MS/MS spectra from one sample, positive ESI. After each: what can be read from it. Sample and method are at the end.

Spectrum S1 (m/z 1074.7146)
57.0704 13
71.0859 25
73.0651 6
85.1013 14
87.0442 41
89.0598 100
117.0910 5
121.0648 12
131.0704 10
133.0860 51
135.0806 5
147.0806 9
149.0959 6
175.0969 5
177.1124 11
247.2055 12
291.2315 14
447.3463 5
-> Low-mass fragments fit 149.0959 C10H13O+, 135.0806 C9H11O+, 131.0704 C6H11O3+, 121.0648 C8H9O+, 89.0598 C4H9O2+, 87.0442 C4H7O2+, 85.1013 C6H13+, 73.0651 C4H9O+, 71.0859 C5H11+, 57.0704 C4H9+. Commonly read as 89.0598 (polyethylene glycol unit), though other structures fit. Formula: undetermined. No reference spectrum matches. Retention 403 s.

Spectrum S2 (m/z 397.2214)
55.0548 24 C4H7+
67.0546 34 C5H7+
79.0544 17 C6H7+
81.0701 19 C6H9+
83.0857 27 C6H11+
89.0598 19 C4H9O2+
93.0701 12 C7H9+
97.1012 73 C7H13+
107.0856 28 C8H11+
109.1013 17 C8H13+
125.0962 100
135.0805 14 C9H11O+
153.0909 19 C9H13O2+
171.1020 18 C9H15O3+
189.1122 92 C9H17O4+
227.1279 28 C12H19O4+
245.1381 24 C12H21O5+
397.2230 54 precursor
-> Best ion formula, uncertain: C21H33O7+. This ion alone may not settle the call. Estimated probability 0.90. Retention 410 s.

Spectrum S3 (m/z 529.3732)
57.0704 25 C4H9+
71.0858 39 C5H11+
73.0652 4
85.1013 22 C6H13+
87.0441 12 C4H7O2+
89.0598 100
93.0700 5 C7H9+
121.0648 32 C8H9O+
133.0860 52
147.0804 9 C10H11O+
149.0962 4 C10H13O+
165.0911 16 C10H13O2+
177.1124 11
209.1172 6 C12H17O3+
247.2056 13 C17H27O+
291.2316 16 C19H31O2+
447.3456 4 C28H47O4+ (CH6O4 lost)
529.3730 30 precursor
-> [M+H]+ of C29H52O8; a weak lead is CCCCCCCCCc1ccc(OCCOCCOCCOCCOCCOCCOCCO)cc1 or something close to it. Class: Phenol ethers. Estimated probability 0.53. Retention 415 s.
Candidates for C29H52O8 [M+H]+, with the chance of each: CCCCCCCCCc1ccc(OCCOCCOCCOCCOCCOCCOCCO)cc1 (43%) | CCCCCCC(C)(C)c1ccc(OCCOCCOCCOCCOCCOCCOCCO)cc1 (5%) | CCCCCCCCCc1ccccc1OCCOCCOCCOCCOCCOCCOCCO (3%) | none of these (49%)

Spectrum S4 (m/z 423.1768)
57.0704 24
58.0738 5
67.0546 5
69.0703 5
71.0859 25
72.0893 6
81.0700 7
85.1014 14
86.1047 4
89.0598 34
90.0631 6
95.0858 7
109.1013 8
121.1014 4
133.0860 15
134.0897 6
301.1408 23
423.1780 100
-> Low-mass fragments fit 109.1013 C8H13+, 95.0858 C7H11+, 89.0598 C4H9O2+, 85.1014 C6H13+, 81.0700 C6H9+, 71.0859 C5H11+, 69.0703 C5H9+, 67.0546 C5H7+, 57.0704 C4H9+. Commonly read as 89.0598 (polyethylene glycol unit), though other structures fit. Formula candidates: C18H32O9P+ (80% of fragment height). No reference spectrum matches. Retention 419 s.

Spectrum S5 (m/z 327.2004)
57.0704 79 C4H9+
58.0737 5
71.0858 58 C5H11+
72.0892 4
81.0700 4
85.1013 23 C6H13+
89.0598 100 C4H9O2+ (piece *CCOCCO)
133.0860 48
138.0324 4
177.1121 7 C8H17O4+ (piece *CCOCCOCCOCCO)
179.0002 4
205.0160 5
207.0168 3
235.0895 6
249.0421 8
251.0434 5
293.0694 5
327.1972 4
-> [M+H]+ of C14H30O8, probably heptaethylene glycol, OCCOCCOCCOCCOCCOCCOCCO. Estimated probability 0.70. Retention 431 s.
Candidates for C14H30O8 [M+H]+, with the chance of each: heptaethylene glycol, OCCOCCOCCOCCOCCOCCOCCO (70%) | none of these (30%)

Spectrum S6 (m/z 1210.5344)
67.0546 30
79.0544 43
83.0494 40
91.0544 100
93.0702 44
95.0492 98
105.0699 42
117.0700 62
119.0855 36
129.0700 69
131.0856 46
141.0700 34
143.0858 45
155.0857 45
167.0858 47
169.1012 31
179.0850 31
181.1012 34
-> Low-mass fragments fit 169.1012 C13H13+, 155.0857 C12H11+, 143.0858 C11H11+, 141.0700 C11H9+, 131.0856 C10H11+, 129.0700 C10H9+, 119.0855 C9H11+, 117.0700 C9H9+, 105.0699 C8H9+, 95.0492 C6H7O+, 93.0702 C7H9+, 91.0544 C7H7+, 83.0494 C5H7O+, 79.0544 C6H7+, 67.0546 C5H7+. Commonly read as 91.0544 (benzyl or tropylium), though other structures fit. Formula: undetermined. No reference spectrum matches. Retention 433 s.

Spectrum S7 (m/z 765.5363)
67.0548 7 C5H7+
71.0859 18 C5H11+
81.0699 7 C6H9+
83.0858 8 C6H11+
87.0441 30 C4H7O2+
89.0599 8 C4H9O2+
93.0702 20 C7H9+
95.0488 7 C6H7O+
95.0857 10 C7H11+
107.0858 10 C8H11+
109.1014 9 C8H13+
125.0966 21
133.0860 6
135.1172 6 C10H15+
151.1117 8 C10H15O+
227.1275 16 C12H19O4+
277.2168 9 C18H29O2+
765.5369 100 precursor
-> Likely formula C38H78O13 ([M+Na]+, ion C38H78NaO13+). Class: Organooxygen compounds. This ion alone may not settle the call. Estimated probability 0.81. Retention 441 s.

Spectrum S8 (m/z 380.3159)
57.0704 42 C4H9+
71.0859 37 C5H11+
72.0893 12
81.0701 14 C6H9+
85.1014 22 C6H13+
89.0598 100
90.0631 41
91.0637 18
95.0856 15 C7H11+
96.0809 12 C6H10N+
124.0759 19 C7H10NO+
133.0862 29
134.0892 20
135.0904 12
196.1264 16
197.1277 15
362.3067 21 C23H40NO2+ (H2O lost)
380.3149 26 precursor
-> Best ion formula, uncertain: C23H42NO3+. Estimated probability 0.86. Retention 448 s.

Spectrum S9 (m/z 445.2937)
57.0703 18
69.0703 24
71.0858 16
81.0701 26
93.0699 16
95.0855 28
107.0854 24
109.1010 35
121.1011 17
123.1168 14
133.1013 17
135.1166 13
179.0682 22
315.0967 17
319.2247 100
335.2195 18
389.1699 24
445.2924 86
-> Low-mass fragments fit 135.1166 C10H15+, 123.1168 C9H15+, 109.1010 C8H13+, 107.0854 C8H11+, 95.0855 C7H11+, 93.0699 C7H9+, 81.0701 C6H9+, 71.0858 C5H11+, 69.0703 C5H9+, 57.0703 C4H9+. Formula: undetermined. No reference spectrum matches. Retention 457 s.

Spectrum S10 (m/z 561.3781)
57.0703 12 C4H9+
59.0496 31 C3H7O+
67.0546 12 C5H7+
71.0859 25 C5H11+
80.0236 10
81.0700 13 C6H9+
85.1013 10 C6H13+
89.0597 14
93.0701 9 C7H9+
95.0855 39 C7H11+
107.0857 13 C8H11+
109.1012 13 C8H13+
123.0418 15
125.0958 11
145.1011 11 C11H13+
163.1119 24 C11H15O+
277.1396 10
561.3785 100 precursor
-> Best ion formula, uncertain: C33H53O7+. Estimated probability 0.84. Retention 459 s.

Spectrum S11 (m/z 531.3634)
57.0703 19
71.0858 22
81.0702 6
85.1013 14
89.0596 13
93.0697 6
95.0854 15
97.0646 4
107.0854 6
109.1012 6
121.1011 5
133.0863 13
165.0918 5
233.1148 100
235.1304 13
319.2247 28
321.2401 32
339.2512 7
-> Low-mass fragments fit 109.1012 C8H13+, 107.0854 C8H11+, 95.0854 C7H11+, 93.0697 C7H9+, 89.0596 C4H9O2+, 85.1013 C6H13+, 81.0702 C6H9+, 71.0858 C5H11+, 57.0703 C4H9+. Formula: undetermined. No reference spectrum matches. Retention 459 s.

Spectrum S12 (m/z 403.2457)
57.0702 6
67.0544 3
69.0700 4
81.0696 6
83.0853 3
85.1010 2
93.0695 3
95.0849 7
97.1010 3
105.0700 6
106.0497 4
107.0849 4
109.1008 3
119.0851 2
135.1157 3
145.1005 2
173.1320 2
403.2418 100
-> Low-mass fragments fit 173.1320 C13H17+, 145.1005 C11H13+, 119.0851 C9H11+, 109.1008 C8H13+, 107.0849 C8H11+, 106.0497 C3H8NO3+, 105.0700 C8H9+, 97.1010 C7H13+, 95.0849 C7H11+, 93.0695 C7H9+, 85.1010 C6H13+, 83.0853 C6H11+, 81.0696 C6H9+, 69.0700 C5H9+, 67.0544 C5H7+, 57.0702 C4H9+. Formula: undetermined. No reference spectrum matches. Retention 459 s.

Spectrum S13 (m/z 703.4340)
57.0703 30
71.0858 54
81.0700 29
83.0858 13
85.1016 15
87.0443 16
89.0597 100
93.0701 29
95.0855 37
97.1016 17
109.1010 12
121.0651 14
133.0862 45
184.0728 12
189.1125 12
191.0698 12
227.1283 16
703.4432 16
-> Low-mass fragments fit 121.0651 C8H9O+, 109.1010 C8H13+, 97.1016 C7H13+, 95.0855 C7H11+, 93.0701 C7H9+, 89.0597 C4H9O2+, 87.0443 C4H7O2+, 85.1016 C6H13+, 83.0858 C6H11+, 81.0700 C6H9+, 71.0858 C5H11+, 57.0703 C4H9+. Commonly read as 89.0597 (polyethylene glycol unit), though other structures fit. Formula candidates: C40H64O8P+ (100% of fragment height). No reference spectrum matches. Retention 461 s.

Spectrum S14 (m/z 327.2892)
57.0703 71 C4H9+
67.0544 15 C5H7+
69.0701 47 C5H9+
71.0857 17 C5H11+
81.0700 100 C6H9+
83.0855 43 C6H11+
89.0597 88
93.0699 18 C7H9+
95.0855 69 C7H11+
97.1011 46 C7H13+
109.1010 50 C8H13+
111.1169 15 C8H15+
121.1012 17
127.1116 15 C8H15O+
133.0856 28
133.1010 14
145.1013 29 C11H13+
186.2215 51
-> Likely formula C20H38O3 ([M+H]+, ion C20H39O3+). Estimated probability 0.71. Retention 464 s.
Candidates for C20H38O3 [M+H]+, with the chance of each: ethyl 8-(3-octyloxiran-2-yl)octanoate, CCCCCCCCC1OC1CCCCCCCC(=O)OCC (15%) | none of these (85%)

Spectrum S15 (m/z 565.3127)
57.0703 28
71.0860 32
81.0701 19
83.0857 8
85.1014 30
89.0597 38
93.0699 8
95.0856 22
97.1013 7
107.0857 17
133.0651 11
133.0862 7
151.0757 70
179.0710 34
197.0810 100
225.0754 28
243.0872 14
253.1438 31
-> Low-mass fragments fit 151.0757 C9H11O2+, 107.0857 C8H11+, 97.1013 C7H13+, 95.0856 C7H11+, 93.0699 C7H9+, 89.0597 C4H9O2+, 85.1014 C6H13+, 83.0857 C6H11+, 81.0701 C6H9+, 71.0860 C5H11+, 57.0703 C4H9+. Commonly read as 89.0597 (polyethylene glycol unit), though other structures fit. Formula candidates: C27H50O10P+ (100% of fragment height); C29H45N2O9+ (97% of fragment height); C32H46NaO7+ (100% of fragment height). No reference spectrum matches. Retention 474 s.

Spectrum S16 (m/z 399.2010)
57.0704 26 C4H9+
67.0545 19 C5H7+
69.0702 10 C5H9+
71.0858 14 C5H11+
81.0700 18 C6H9+
93.0699 12 C7H9+
95.0856 19 C7H11+
97.1013 15 C7H13+
109.1012 28 C8H13+
113.0233 13 C5H5O3+
125.0964 18
139.0026 98
157.0133 61 C6H5O5+
166.9978 13
185.0082 100 C7H5O6+
203.0191 18 C7H7O7+
213.0033 45 C8H5O7+
241.0707 17 C11H13O6+
-> Likely formula C20H30O8 ([M+H]+, ion C20H31O8+). Estimated probability 0.84. Retention 476 s.

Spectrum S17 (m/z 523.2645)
55.0183 5 C3H3O+
57.0704 6 C4H9+
145.0048 9 C5H6O3P+
152.9949 14 C3H6O5P+
162.9792 15 C4H4O5P+
180.9898 61 C4H6O6P+
188.9956 5 C6H6O5P+
216.9901 11 C7H6O6P+
219.0058 14 C7H8O6P+
235.0004 49 C7H8O7P+
237.0526 9 C8H14O6P+
244.9849 18 C8H6O7P+
262.9951 100 C8H8O8P+
319.0577 16
375.1192 6
393.1303 4 C16H26O9P+
447.3479 5
449.1926 5 C20H34O9P+ (C4H10O lost)
-> Best ion formula, uncertain: C24H44O10P+. Estimated probability 0.57. Retention 485 s.
Candidates for C24H43O10P [M+H]+, with the chance of each: CCCCOC(=O)CC(C(=O)OCCCC)P(=O)(O)C(CC(=O)OCCCC)C(=O)OCCCC (in silico) (22%) | none of these (78%)

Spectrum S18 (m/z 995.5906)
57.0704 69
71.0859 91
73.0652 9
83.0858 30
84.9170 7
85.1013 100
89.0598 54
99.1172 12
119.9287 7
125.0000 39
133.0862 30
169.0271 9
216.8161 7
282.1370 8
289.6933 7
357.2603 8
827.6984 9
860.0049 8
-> Low-mass fragments fit 99.1172 C7H15+, 89.0598 C4H9O2+, 85.1013 C6H13+, 83.0858 C6H11+, 73.0652 C4H9O+, 71.0859 C5H11+, 57.0704 C4H9+. Commonly read as 89.0598 (polyethylene glycol unit), though other structures fit. Formula: undetermined. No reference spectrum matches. Retention 492 s.

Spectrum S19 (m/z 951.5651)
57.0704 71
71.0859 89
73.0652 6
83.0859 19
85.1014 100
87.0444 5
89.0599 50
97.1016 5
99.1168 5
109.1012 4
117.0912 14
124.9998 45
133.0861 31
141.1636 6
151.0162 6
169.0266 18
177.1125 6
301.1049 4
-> Low-mass fragments fit 141.1636 C10H21+, 117.0912 C6H13O2+, 99.1168 C7H15+, 89.0599 C4H9O2+, 87.0444 C4H7O2+, 85.1014 C6H13+, 83.0859 C6H11+, 73.0652 C4H9O+, 71.0859 C5H11+, 57.0704 C4H9+. Commonly read as 89.0599 (polyethylene glycol unit), though other structures fit. Formula: undetermined. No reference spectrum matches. Retention 495 s.

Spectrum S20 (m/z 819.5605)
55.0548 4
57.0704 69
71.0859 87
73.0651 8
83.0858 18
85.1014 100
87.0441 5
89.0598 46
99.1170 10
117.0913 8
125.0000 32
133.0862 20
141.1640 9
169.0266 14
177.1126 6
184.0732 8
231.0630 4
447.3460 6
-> Low-mass fragments fit 141.1640 C10H21+, 117.0913 C6H13O2+, 99.1170 C7H15+, 89.0598 C4H9O2+, 87.0441 C4H7O2+, 85.1014 C6H13+, 83.0858 C6H11+, 73.0651 C4H9O+, 71.0859 C5H11+, 57.0704 C4H9+. Commonly read as 89.0598 (polyethylene glycol unit), though other structures fit. Formula: undetermined. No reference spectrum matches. Retention 497 s.

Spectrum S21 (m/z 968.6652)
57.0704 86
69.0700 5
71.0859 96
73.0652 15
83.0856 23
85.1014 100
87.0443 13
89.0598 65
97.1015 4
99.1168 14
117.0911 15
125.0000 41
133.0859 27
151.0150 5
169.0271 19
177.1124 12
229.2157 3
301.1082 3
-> Low-mass fragments fit 117.0911 C6H13O2+, 99.1168 C7H15+, 89.0598 C4H9O2+, 87.0443 C4H7O2+, 85.1014 C6H13+, 83.0856 C6H11+, 73.0652 C4H9O+, 71.0859 C5H11+, 57.0704 C4H9+. Commonly read as 89.0598 (polyethylene glycol unit), though other structures fit. Formula: undetermined. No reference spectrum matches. Retention 499 s.

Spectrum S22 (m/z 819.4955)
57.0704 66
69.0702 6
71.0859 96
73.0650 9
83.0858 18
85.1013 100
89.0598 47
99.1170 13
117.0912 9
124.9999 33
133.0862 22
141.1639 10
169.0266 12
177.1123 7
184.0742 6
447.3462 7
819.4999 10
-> Low-mass fragments fit 141.1639 C10H21+, 117.0912 C6H13O2+, 99.1170 C7H15+, 89.0598 C4H9O2+, 85.1013 C6H13+, 83.0858 C6H11+, 73.0650 C4H9O+, 71.0859 C5H11+, 69.0702 C5H9+, 57.0704 C4H9+. Commonly read as 89.0598 (polyethylene glycol unit), though other structures fit. Formula: undetermined. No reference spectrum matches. Retention 499 s.

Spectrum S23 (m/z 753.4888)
71.0859 11 C5H11+
89.0599 7 C4H9O2+
146.9817 9 C2H5NaO4P+
243.1204 11 C10H20NaO5+
279.0607 39 C8H17NaO7P+
295.2249 10 C16H32NaO3+
313.2352 19 C16H34NaO4+
323.0865 73
339.2501 18 C18H36NaO4+
357.2612 78 C18H38NaO5+
358.2654 4
367.1127 20
383.2776 4 C20H40NaO5+
401.2876 100 C20H42NaO6+
402.2892 8
445.3149 29
463.2452 8 C20H41NaO8P+
753.4885 56 precursor
-> Best ion formula, uncertain: C36H75NaO12P+. Estimated probability 0.51. Retention 505 s.
Candidates for C36H75O12P [M+Na]+, with the chance of each: CCCCCCCCCCOCCOCCOCCOCCOP(=O)(O)OCCOCCOCCOCCOCCCCCCCCCC (17%) | none of these (83%)

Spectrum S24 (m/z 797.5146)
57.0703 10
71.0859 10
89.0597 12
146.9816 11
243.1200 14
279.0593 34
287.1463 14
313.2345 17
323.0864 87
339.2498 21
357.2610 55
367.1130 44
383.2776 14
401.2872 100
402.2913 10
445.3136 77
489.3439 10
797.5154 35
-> Low-mass fragments fit 89.0597 C4H9O2+, 71.0859 C5H11+, 57.0703 C4H9+. Formula: undetermined. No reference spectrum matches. Retention 505 s.

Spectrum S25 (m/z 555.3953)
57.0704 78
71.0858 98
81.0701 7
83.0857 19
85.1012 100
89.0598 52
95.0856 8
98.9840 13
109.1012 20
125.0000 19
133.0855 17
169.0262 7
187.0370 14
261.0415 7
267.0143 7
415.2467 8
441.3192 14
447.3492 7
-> Low-mass fragments fit 109.1012 C8H13+, 95.0856 C7H11+, 89.0598 C4H9O2+, 85.1012 C6H13+, 83.0857 C6H11+, 81.0701 C6H9+, 71.0858 C5H11+, 57.0704 C4H9+. Commonly read as 89.0598 (polyethylene glycol unit), though other structures fit. Formula: undetermined. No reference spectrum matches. Retention 512 s.

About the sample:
MS platform: Q Exactive
Run type: blank
Method: C18 RP-UHPLC Q Exactive positive
Study: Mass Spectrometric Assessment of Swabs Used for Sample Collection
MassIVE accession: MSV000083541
